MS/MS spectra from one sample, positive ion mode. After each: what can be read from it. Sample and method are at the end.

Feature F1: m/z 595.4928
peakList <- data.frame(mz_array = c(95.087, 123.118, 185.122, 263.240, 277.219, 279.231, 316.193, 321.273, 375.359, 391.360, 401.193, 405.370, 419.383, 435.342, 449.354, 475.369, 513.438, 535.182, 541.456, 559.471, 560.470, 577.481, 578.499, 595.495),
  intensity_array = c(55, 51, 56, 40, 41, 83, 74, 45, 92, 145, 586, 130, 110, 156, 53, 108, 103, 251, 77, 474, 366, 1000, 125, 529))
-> Ion formula probably C36H67O6+. This scan alone may not settle the call. Eluted at 144 s.

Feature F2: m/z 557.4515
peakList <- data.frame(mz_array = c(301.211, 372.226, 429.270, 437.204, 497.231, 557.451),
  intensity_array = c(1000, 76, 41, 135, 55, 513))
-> Candidate ion formulas, none certain: C31H61N2O6+ (score 0.12, explains 47%). Eluted at 143 s.

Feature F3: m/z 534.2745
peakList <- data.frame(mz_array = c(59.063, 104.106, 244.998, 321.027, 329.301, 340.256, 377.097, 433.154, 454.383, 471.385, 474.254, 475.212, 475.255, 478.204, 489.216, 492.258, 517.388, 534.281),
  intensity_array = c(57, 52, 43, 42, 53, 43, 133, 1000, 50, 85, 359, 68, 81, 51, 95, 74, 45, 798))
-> Neutral losses: C2H4O2 to 474.254. Fragments with one fitting formula: 104.106 C5H14NO+. Eluted at 139 s.

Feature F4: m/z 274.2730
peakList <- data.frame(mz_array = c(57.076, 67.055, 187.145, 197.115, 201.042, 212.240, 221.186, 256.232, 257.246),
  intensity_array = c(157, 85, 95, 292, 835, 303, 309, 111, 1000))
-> Neutral losses: NH3 to 257.246. Fragments with one fitting formula: 67.055 C5H7+. Eluted at 142 s.

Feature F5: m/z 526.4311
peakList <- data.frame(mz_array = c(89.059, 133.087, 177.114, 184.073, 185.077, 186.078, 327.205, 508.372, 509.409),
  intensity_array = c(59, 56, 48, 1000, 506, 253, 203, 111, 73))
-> Fragments with one fitting formula: 133.087 C6H13O3+, 89.059 C4H9O2+. Eluted at 141 s.

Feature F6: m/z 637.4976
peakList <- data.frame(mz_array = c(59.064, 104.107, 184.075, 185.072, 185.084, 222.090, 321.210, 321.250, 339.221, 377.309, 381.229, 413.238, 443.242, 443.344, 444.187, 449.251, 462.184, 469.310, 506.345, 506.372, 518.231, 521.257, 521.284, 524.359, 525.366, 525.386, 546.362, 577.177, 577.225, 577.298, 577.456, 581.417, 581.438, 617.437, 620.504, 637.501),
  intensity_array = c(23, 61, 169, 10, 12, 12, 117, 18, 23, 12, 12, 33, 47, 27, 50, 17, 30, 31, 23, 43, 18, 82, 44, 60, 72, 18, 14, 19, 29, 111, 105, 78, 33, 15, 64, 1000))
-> Neutral losses: C4H8 to 581.438. Fragments with one fitting formula: 104.107 C5H14NO+. Possible markers: 104.107 (choline). Eluted at 146 s.

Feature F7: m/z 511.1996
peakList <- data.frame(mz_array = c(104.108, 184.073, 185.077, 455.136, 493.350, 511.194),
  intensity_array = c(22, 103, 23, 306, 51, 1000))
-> Neutral losses: C4H8 to 455.136. Fragments with one fitting formula: 104.108 C5H14NO+. Eluted at 138 s.

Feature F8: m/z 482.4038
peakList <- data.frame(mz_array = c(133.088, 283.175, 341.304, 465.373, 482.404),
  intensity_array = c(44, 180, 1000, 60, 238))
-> Ion formula probably C25H56NO7+. This scan alone may not settle the call. Some main peaks are unassigned, so the spectrum may be mixed. Eluted at 145 s.

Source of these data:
Species: Homo sapiens
Material: fasted plasma
Clinical group: bipolar disorder (type I)
Method: positive mode QTOF
Title: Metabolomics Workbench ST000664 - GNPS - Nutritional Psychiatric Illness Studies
